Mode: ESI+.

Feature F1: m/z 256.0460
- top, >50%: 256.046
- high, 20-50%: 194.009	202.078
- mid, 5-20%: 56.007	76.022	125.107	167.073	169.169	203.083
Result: Best ion formula, uncertain: C11H14NO2S2+. This scan alone may not settle the call. The spectrum may be mixed. tR 1757 s. Collision energy 21.

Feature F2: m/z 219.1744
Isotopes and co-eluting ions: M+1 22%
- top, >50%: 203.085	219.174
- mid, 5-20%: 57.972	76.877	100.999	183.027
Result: Best ion formula, uncertain: C15H23O+. tR 1761 s. Collision energy 21.

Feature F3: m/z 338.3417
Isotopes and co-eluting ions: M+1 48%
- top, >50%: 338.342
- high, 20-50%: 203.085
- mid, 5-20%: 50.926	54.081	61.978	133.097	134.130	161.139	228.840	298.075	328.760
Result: Best ion formula, uncertain: C22H44NO+. This scan alone may not settle the call. tR 1763 s. Collision energy 21.

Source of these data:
Sample origin: Homo sapiens; human cytomegalovirus
Instrument: Thermo Orbitrap Exploris 240
Study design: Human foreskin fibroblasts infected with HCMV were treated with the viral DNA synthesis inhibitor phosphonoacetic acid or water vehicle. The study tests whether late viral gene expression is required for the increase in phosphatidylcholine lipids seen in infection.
Sample metadata: treatment: HCMV infection with phosphonoacetic acid; time: 72 hours post infection; material: cultured primary fibroblast cells; method: positive mode, reversed phase C18; dose: 100 ug/mL; strain: primary human foreskin fibroblasts (HFF)
Title: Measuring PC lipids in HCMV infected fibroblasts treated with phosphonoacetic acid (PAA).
